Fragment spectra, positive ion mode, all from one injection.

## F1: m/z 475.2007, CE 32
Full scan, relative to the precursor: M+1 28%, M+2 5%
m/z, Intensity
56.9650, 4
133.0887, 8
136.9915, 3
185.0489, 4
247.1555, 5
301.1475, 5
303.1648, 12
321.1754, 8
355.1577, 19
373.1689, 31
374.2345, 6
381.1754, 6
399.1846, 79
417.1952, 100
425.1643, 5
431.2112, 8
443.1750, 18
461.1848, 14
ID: Tentative formulas, best first: C23H31N4O5S+, score 0.24. Losses from the precursor: CH4O to 443.1750. Retention 12.4 min.

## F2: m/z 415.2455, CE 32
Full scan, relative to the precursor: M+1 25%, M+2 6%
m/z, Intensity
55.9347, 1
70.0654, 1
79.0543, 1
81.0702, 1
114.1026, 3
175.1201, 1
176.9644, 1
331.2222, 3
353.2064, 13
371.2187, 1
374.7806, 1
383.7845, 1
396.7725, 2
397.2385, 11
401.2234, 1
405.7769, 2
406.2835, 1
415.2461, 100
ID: Small ions: 114.1026 C5H12N3+, 81.0702 C6H9+, 79.0543 C6H7+, 70.0654 C4H8N+. Retention 12.4 min.

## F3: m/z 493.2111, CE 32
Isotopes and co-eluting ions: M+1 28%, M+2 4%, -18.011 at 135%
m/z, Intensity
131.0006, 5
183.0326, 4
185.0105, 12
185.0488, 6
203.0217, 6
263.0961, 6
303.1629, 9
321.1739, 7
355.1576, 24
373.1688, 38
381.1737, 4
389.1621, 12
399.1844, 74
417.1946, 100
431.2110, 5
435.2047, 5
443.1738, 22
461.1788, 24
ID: Tentative formulas, best first: C23H33N4O6S+, score 0.12. Retention 12.4 min.

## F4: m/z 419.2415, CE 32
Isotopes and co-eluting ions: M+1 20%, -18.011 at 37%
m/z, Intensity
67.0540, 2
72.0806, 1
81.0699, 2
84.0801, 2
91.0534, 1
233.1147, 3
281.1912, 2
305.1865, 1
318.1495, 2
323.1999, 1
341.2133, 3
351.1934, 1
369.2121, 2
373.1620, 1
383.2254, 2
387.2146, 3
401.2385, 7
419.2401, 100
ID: Losses from the precursor: CH4O to 387.2146. Small ions: 81.0699 C6H9+, 72.0806 C4H10N+, 67.0540 C5H7+. Retention 12.4 min.

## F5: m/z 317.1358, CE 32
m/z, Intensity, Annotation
81.0700, 12, C6H9+
95.0853, 12, C7H11+
105.0700, 14, C8H9+
119.0858, 18, C9H11+
131.0857, 18, C10H11+
133.1019, 14, C10H13+
145.1017, 16, C11H13+
159.0826, 13, 
159.1146, 14, 
171.1170, 12, C13H15+
183.1156, 12, 
201.1280, 25, C14H17O+
215.1448, 19, 
271.2062, 26, 
281.1902, 27, 
289.2165, 26, 
299.2002, 100, 
317.1349, 46, C16H22NaO5+ (precursor)
ID: Ion C16H22NaO5+, likely [M+Na]+ of C16H22O5; structure open. The spectrum may be mixed. Retention 12.4 min.

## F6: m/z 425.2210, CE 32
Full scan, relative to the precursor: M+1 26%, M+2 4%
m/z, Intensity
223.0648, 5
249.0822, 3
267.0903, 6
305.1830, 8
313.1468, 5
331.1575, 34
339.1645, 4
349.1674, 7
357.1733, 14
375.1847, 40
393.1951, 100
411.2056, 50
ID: Tentative formulas, best first: C19H37O8S+, score 0.16. Losses from the precursor: CH4O to 393.1951. Retention 12.4 min.

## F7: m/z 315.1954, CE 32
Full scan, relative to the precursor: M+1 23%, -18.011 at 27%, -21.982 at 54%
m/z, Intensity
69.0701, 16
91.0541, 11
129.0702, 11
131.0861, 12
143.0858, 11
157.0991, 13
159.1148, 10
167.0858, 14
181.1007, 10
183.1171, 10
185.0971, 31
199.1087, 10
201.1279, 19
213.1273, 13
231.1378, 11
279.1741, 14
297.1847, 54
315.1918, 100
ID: Losses from the precursor: H2O to 297.1847, 2 H2O to 279.1741. Small ions: 143.0858 C11H11+, 131.0861 C10H11+, 129.0702 C10H9+, 91.0541 C7H7+, 69.0701 C5H9+. Often a marker: 91.0541 (benzyl or tropylium); isomers are possible. Retention 12.4 min.

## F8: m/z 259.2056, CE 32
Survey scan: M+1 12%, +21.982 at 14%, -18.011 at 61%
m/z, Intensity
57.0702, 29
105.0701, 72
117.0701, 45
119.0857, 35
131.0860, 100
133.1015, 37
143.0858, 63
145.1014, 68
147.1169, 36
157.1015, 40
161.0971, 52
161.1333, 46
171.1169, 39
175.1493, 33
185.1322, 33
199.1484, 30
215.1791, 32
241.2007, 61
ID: Tentative formulas, best first: C18H27O+, score 0.78. Under C18H27O+: fragment formulas: 215.1791 C16H23+, 199.1484 C15H19+, 185.1322 C14H17+, 171.1169 C13H15+, 161.1333 C12H17+, 161.0971 C11H13O+, 157.1015 C12H13+, 147.1169 C11H15+, 145.1014 C11H13+, 143.0858 C11H11+, 133.1015 C10H13+, 131.0860 C10H11+, 119.0857 C9H11+, 117.0701 C9H9+, 105.0701 C8H9+, 57.0702 C4H9+. Retention 12.4 min.

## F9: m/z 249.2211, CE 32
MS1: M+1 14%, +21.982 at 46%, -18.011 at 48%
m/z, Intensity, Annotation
67.0544, 28, C5H7+
79.0544, 13, C6H7+
81.0699, 34, C6H9+
93.0700, 23, C7H9+
95.0857, 36, C7H11+
105.0700, 13, C8H9+
107.0857, 18, C8H11+
109.1011, 19, C8H13+
119.0858, 16, C9H11+
121.0656, 14, C8H9O+
121.1015, 23, C9H13+
123.1171, 15, C9H15+
133.1012, 18, C10H13+
135.1168, 17, C10H15+
147.1164, 16, C11H15+
149.1324, 13, C11H17+
231.2129, 30, 
249.2213, 100, C17H29O+ (precursor)
ID: Ion C17H29O+, likely [M+H]+ of C17H28O; structure open. A better scan would help confirm this. Retention 12.4 min.

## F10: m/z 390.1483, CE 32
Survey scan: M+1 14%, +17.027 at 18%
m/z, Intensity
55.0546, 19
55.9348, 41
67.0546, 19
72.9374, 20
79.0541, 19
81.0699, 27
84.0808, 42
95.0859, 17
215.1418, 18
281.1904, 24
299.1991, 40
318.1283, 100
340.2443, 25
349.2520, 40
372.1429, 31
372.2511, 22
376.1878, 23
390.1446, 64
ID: Small ions: 95.0859 C7H11+, 84.0808 C5H10N+, 81.0699 C6H9+, 79.0541 C6H7+, 67.0546 C5H7+, 55.0546 C4H7+. Often a marker: 84.0808 (lysine or pipecolate immonium); isomers are possible. Retention 12.4 min.

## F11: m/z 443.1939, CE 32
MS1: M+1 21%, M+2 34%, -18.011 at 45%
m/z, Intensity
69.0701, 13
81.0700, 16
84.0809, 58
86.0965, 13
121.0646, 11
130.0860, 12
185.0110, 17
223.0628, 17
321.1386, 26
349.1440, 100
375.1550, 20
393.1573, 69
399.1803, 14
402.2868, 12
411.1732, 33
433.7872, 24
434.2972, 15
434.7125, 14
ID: Small ions: 130.0860 C6H12NO2+, 121.0646 C8H9O+, 86.0965 C5H12N+, 84.0809 C5H10N+, 81.0700 C6H9+, 69.0701 C5H9+. Often a marker: 84.0809 (lysine or pipecolate immonium); isomers are possible. Retention 12.5 min.

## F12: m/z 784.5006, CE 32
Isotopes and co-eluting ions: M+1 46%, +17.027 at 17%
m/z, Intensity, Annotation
81.0701, 10, C6H9+
162.1276, 7, C11H16N+
194.1179, 6, C11H16NO2+
207.1235, 6, C9H19O5+
208.1335, 8, C12H18NO2+
232.1330, 5, C14H18NO2+
288.1964, 8, C18H26NO2+
320.1886, 5, 
334.2007, 19, C19H28NO4+
388.2874, 10, 
416.2815, 10, C25H38NO4+
432.2714, 11, 
434.2904, 100, C25H40NO5+
512.3359, 8, C31H46NO5+
650.4132, 5, 
748.4799, 5, C45H66NO8+
766.4919, 56, C45H68NO9+
784.5019, 86, C45H70NO10+ (precursor)
ID: Best ion formula, uncertain: C45H70NO10+. A better scan would help confirm this. Retention 12.5 min.

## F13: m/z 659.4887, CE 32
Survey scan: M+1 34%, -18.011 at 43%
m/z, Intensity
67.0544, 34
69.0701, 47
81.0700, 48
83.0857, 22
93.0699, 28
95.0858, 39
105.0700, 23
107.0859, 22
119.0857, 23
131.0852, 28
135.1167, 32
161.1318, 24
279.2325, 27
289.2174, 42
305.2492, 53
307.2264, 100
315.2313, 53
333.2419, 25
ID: Small ions: 135.1167 C10H15+, 131.0852 C10H11+, 119.0857 C9H11+, 107.0859 C8H11+, 105.0700 C8H9+, 95.0858 C7H11+, 93.0699 C7H9+, 83.0857 C6H11+, 81.0700 C6H9+, 69.0701 C5H9+, 67.0544 C5H7+. Retention 12.5 min.

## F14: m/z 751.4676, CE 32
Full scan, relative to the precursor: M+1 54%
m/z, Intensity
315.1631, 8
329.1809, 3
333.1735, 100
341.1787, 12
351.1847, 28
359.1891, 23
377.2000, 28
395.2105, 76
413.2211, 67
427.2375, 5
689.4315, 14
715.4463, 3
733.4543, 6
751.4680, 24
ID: Tentative formulas, best first: C40H68N2O9P+, score 0.12. Retention 12.5 min.

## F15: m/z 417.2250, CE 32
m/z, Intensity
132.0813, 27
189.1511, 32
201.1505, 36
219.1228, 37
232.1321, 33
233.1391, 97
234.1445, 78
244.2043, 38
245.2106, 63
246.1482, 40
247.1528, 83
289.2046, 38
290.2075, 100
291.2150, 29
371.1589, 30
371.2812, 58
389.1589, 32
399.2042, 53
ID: Best ion formula, uncertain: C22H34NaO6+. This ion alone may not settle the call. The spectrum may be mixed. Retention 12.5 min.

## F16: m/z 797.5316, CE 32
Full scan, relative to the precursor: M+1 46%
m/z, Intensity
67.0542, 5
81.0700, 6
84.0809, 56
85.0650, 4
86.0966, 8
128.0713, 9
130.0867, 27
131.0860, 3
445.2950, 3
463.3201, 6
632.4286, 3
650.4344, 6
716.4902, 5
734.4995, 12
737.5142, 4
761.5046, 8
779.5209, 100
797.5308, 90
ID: Losses from the precursor: H2O to 779.5209. Small ions: 130.0867 C6H12NO2+, 128.0713 C6H10NO2+, 86.0966 C5H12N+, 84.0809 C5H10N+, 81.0700 C6H9+. Often a marker: 84.0809 (lysine or pipecolate immonium); isomers are possible. Retention 12.6 min.

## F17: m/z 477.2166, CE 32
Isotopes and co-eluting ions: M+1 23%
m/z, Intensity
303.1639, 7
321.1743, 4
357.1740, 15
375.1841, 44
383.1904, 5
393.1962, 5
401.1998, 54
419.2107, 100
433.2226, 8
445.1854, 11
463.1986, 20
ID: Tentative formulas, best first: C22H39O7P2+, score 0.64. The first would be C22H38O7P2 as [M+H]+. Under C22H39O7P2+: fragment formulas: 419.2107 C20H37O5P2+, 401.1998 C20H35O4P2+, 393.1962 C18H35O5P2+, 383.1904 C20H33O3P2+, 375.1841 C18H33O4P2+, 357.1740 C18H31O3P2+, 321.1743 C15H31O3P2+. Retention 12.6 min.

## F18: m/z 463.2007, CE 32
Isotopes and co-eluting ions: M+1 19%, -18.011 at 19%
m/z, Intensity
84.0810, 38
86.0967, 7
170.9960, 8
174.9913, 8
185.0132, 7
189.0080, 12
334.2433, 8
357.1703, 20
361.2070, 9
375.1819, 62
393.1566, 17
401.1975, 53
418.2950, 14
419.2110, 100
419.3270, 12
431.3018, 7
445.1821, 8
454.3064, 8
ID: Losses from the precursor: CO2 to 419.2110. Small ions: 86.0967 C5H12N+, 84.0810 C5H10N+. Often a marker: 84.0810 (lysine or pipecolate immonium); isomers are possible. Retention 12.6 min.

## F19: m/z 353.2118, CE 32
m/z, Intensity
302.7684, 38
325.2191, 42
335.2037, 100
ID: Best ion formula, uncertain: C23H29O3+. This ion alone may not settle the call. The spectrum may be mixed. Retention 12.6 min.

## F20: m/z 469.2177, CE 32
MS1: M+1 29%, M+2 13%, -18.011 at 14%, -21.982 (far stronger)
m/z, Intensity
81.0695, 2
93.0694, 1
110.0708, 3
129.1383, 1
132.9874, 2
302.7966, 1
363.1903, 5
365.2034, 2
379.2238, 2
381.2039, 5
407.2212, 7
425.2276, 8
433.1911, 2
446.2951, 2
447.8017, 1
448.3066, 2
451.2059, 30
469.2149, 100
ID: Losses from the precursor: CO2 to 425.2276. Small ions: 110.0708 C5H8N3+, 81.0695 C6H9+. Retention 12.6 min.

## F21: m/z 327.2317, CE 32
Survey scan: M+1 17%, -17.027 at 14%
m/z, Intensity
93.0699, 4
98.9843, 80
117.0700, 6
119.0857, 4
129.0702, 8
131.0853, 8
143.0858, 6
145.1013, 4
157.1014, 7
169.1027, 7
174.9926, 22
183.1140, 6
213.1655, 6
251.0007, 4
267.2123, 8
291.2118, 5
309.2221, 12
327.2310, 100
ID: Ion formula C22H31O2+; adduct and structure open. Retention 12.6 min.

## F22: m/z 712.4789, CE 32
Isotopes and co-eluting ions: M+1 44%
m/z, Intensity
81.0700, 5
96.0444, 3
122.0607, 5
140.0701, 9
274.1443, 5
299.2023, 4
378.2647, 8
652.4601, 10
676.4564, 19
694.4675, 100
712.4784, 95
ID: Losses from the precursor: H2O to 694.4675, C2H4O2 to 652.4601. Small ions: 122.0607 C7H8NO+, 81.0700 C6H9+. Retention 12.7 min.

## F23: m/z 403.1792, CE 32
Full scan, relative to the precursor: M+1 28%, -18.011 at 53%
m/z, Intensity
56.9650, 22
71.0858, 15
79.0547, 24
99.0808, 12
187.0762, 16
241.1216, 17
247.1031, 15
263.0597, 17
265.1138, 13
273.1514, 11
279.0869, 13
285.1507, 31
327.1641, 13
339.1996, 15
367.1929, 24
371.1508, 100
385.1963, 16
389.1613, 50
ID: Small ions: 99.0808 C6H11O+, 79.0547 C6H7+, 71.0858 C5H11+. Retention 12.7 min.

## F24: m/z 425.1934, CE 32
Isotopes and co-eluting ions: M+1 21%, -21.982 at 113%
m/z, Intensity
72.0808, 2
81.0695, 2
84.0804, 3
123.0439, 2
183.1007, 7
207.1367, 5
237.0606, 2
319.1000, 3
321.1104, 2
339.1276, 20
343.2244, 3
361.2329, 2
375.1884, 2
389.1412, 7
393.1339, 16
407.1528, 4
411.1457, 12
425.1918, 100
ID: Small ions: 123.0439 C7H7O2+, 84.0804 C5H10N+, 81.0695 C6H9+, 72.0808 C4H10N+. Retention 12.7 min.

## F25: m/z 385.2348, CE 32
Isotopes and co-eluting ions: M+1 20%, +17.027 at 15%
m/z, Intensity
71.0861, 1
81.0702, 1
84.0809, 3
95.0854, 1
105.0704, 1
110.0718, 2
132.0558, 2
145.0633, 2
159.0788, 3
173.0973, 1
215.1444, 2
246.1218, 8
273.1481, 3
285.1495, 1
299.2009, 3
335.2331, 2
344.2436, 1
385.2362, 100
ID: Small ions: 132.0558 C7H6N3+, 110.0718 C5H8N3+, 105.0704 C8H9+, 95.0854 C7H11+, 84.0809 C5H10N+, 81.0702 C6H9+, 71.0861 C5H11+. Often a marker: 110.0718 (histidine immonium), 84.0809 (lysine or pipecolate immonium); isomers are possible. Retention 12.7 min.

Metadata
Sample origin: Homo sapiens
MS platform: Thermo Q Exactive HF-X Orbitrap
This injection: birth outcome: Live birth; material: seminal plasma; clinical group: low semen quality; chromatography: Reversed phase; Acquity UPLC HSS T3 C18 (100 x 2.1mm, 1.8um)
Title: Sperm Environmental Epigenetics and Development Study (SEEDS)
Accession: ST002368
